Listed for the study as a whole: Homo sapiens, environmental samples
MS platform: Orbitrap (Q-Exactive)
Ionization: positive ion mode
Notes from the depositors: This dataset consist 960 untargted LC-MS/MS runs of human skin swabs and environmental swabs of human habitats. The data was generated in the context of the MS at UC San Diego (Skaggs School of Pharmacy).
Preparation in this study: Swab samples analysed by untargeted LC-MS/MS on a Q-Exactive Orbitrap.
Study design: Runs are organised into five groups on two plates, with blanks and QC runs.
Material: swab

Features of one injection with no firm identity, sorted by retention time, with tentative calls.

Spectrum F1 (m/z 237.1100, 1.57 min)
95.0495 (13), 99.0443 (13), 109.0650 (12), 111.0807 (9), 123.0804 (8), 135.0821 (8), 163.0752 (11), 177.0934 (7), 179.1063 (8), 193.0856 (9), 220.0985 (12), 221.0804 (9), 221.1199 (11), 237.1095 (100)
Ion formula probably C11H18NaO4+. A better scan would help confirm this.

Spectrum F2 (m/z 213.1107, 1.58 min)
93.0703 (23, C7H9+ (loss of C2H9NaO4)), 95.0496 (25, C6H7O+ (loss of C3H11NaO3)), 95.0860 (24, C7H11+ (loss of C2H7NaO4)), 99.0444 (19, C5H7O2+ (loss of C4H11NaO2)), 107.0858 (32, C8H11+ (loss of CH7NaO4)), 109.0650 (28, C7H9O+ (loss of C2H9NaO3)), 116.9664 (18), 135.0805 (49), 149.0960 (25), 153.0909 (52), 167.0700 (51), 177.0910 (20), 195.1013 (42), 213.1100 (100, C9H18NaO4+ (precursor))
Ion formula probably C9H18NaO4+. The call may need more than this one scan.

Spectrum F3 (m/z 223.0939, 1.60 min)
95.0495 (1, C6H7O+ (loss of C4H9NaO3)), 99.0444 (2, C5H7O2+ (loss of C5H9NaO2)), 107.0859 (1, C8H11+ (loss of C2H5NaO4)), 109.0651 (1, C7H9O+ (loss of C3H7NaO3)), 111.0806 (1, C7H11O+ (loss of C3H5NaO3)), 119.0857 (1, C9H11+ (loss of CH5NaO4)), 121.1013 (1), 123.0807 (2), 149.0959 (2), 165.0908 (2, C10H13O2+ (loss of H3NaO2)), 205.0837 (2, C10H14NaO3+ (loss of H2O)), 207.0998 (2), 207.1409 (1), 223.0939 (100, C10H16NaO4+ (precursor))
C10H16NaO4+; most likely C10H16O4 as [M+Na]+. No structure assigned.

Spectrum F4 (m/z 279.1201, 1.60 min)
81.0341 (20, C5H5O+ (loss of C8H15NaO4)), 89.0602 (51, C4H9O2+ (loss of C9H11NaO3)), 95.0496 (23, C6H7O+ (loss of C7H13NaO4)), 99.0445 (30, C5H7O2+ (loss of C8H13NaO3)), 109.0652 (20, C7H9O+ (loss of C6H11NaO4)), 123.0555 (22), 133.0861 (23), 223.0949 (28, C10H16NaO4+ (loss of C3H4O)), 225.1095 (87, C10H18NaO4+ (loss of C3H2O)), 247.1327 (19), 259.0261 (19), 263.0948 (42), 265.1098 (26), 265.1455 (100)
Ion formula probably C13H20NaO5+. Another ion of the same compound would help confirm this.

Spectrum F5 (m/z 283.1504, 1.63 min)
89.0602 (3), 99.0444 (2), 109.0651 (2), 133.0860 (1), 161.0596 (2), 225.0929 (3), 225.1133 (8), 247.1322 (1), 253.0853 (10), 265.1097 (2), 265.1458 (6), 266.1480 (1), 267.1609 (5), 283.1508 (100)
Ion formula probably C13H24NaO5+. A better scan would help confirm this.

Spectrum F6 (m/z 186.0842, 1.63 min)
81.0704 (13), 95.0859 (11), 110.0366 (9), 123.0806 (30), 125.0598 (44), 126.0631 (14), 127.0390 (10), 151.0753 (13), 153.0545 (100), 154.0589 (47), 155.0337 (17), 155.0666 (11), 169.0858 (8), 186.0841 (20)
C9H13O4+; most likely C9H12O4 as [M+H]+. No structure assigned. What was isolated is the M+1 isotope of that ion.

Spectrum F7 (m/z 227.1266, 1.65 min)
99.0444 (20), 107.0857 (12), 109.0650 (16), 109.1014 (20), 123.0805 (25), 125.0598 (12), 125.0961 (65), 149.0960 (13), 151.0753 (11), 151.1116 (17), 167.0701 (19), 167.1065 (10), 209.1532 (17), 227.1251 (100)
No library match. Ranked ion formulas (unconfirmed): C12H19O4+ (score 0.79, explains 95%). If C12H19O4+: peaks explained: 167.1065 C10H15O2+, 167.0701 C9H11O3+, 151.1116 C10H15O+, 151.0753 C9H11O2+, 125.0598 C7H9O2+, 109.1014 C8H13+, 109.0650 C7H9O+, 107.0857 C8H11+, 99.0444 C5H7O2+. Neutral losses: C2H4O2 to 167.1065.

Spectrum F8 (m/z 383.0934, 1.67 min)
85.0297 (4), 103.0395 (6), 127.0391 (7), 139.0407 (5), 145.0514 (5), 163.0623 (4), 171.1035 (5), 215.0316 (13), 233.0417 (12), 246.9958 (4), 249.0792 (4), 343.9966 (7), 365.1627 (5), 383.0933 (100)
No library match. No formula scored well. By mass alone: 127.0391 C6H7O3+, 103.0395 C4H7O3+.

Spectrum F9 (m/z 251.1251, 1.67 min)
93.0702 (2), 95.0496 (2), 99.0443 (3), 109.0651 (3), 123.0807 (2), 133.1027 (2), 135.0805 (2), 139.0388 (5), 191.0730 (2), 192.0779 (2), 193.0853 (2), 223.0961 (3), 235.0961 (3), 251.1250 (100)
C12H20NaO4+; most likely C12H20O4 as [M+Na]+. No structure assigned.

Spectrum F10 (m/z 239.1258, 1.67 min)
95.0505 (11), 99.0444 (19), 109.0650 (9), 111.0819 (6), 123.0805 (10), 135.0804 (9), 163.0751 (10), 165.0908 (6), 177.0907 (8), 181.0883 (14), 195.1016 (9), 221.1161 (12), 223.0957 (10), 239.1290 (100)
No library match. No formula scored well. Neutral losses: H2O to 221.1161. By mass alone: 99.0444 C5H7O2+.

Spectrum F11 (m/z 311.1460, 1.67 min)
99.0444 (4, C5H7O2+), 103.0393 (6, C4H7O3+), 139.0389 (4, C7H7O3+ (loss of C7H17NaO3)), 151.0389 (20, C8H7O3+ (loss of C6H17NaO3)), 173.0216 (4), 181.0841 (5, C8H14NaO3+ (loss of C6H10O3)), 197.0807 (5, C10H13O4+ (loss of C4H11NaO2)), 211.0751 (4), 221.0806 (9), 236.0679 (3), 251.0947 (4), 267.1199 (4, C12H20NaO5+ (loss of C2H4O)), 293.1408 (6), 311.1456 (100, C14H24NaO6+ (precursor))
C14H24NaO6+; most likely C14H24O6 as [M+Na]+. No structure assigned.

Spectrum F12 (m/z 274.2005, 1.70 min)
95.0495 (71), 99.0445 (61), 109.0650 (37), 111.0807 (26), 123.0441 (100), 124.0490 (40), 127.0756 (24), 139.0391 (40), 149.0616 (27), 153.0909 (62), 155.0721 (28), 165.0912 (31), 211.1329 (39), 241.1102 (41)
Ion formula probably C14H28NO4+. A better scan would help confirm this.

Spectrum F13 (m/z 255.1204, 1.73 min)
95.0496 (8, C6H7O+ (loss of C5H13NaO4)), 97.0652 (5, C6H9O+ (loss of C5H11NaO4)), 99.0444 (9, C5H7O2+ (loss of C6H13NaO3)), 109.0651 (11, C7H9O+ (loss of C4H11NaO4)), 111.0820 (7), 123.0805 (6), 135.0804 (6), 149.0959 (5), 165.0901 (5), 183.0994 (9, C8H16NaO3+ (loss of C3H4O2)), 233.0141 (6), 237.1110 (9, C11H18NaO4+ (loss of H2O)), 239.1264 (6), 255.1199 (100, C11H20NaO5+ (precursor))
Ion formula probably C11H20NaO5+. Another ion of the same compound would help confirm this.

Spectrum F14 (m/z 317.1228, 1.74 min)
102.0917 (100), 116.0708 (43), 123.1169 (21, C9H15+ (loss of C5H6O8)), 167.0701 (28, C9H11O3+ (loss of C5H10O5)), 178.0623 (19, C10H10O3+•), 182.0573 (29, C9H10O4+•), 185.0806 (30, C9H13O4+ (loss of C5H8O4)), 194.0573 (93, C10H10O4+•), 197.0807 (77, C10H13O4+ (loss of C4H8O4)), 200.1028 (76), 209.0806 (72, C11H13O4+ (loss of C3H8O4)), 251.0910 (21, C13H15O5+ (loss of CH6O3)), 263.0910 (47, C14H15O5+ (loss of 3 H2O)), 281.1016 (24, C14H17O6+ (loss of 2 H2O))
C14H21O8+; most likely C14H20O8 as [M+H]+. No structure assigned.

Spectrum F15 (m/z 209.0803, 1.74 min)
95.0495 (31, C6H7O+ (loss of C5H6O3)), 99.0444 (82, C5H7O2+ (loss of C6H6O2)), 109.0650 (26, C7H9O+ (loss of C4H4O3)), 135.0804 (16), 151.1116 (14), 153.0909 (14), 166.0623 (19, C9H10O3+•), 169.1221 (27), 178.0623 (55, C10H10O3+•), 179.0337 (21, C9H7O4+ (loss of C2H6)), 181.0858 (17, C10H13O3+ (loss of CO)), 194.0572 (100, C10H10O4+•), 195.0605 (13), 209.0801 (48, C11H13O4+ (precursor))
C11H13O4+; most likely C11H12O4 as [M+H]+. No structure assigned.
Candidates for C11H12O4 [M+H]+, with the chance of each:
4,6,7-trimethoxy-1-benzofuran, COc1cc(OC)c2ccoc2c1OC, p=0.21
4,5,7-trimethoxy-2-benzofuran, COc1cc(OC)c2cocc2c1OC, p=0.04
4,5,6-trimethoxy-1-benzofuran, COc1cc2occc2c(OC)c1OC, p=0.04
other, p=0.71
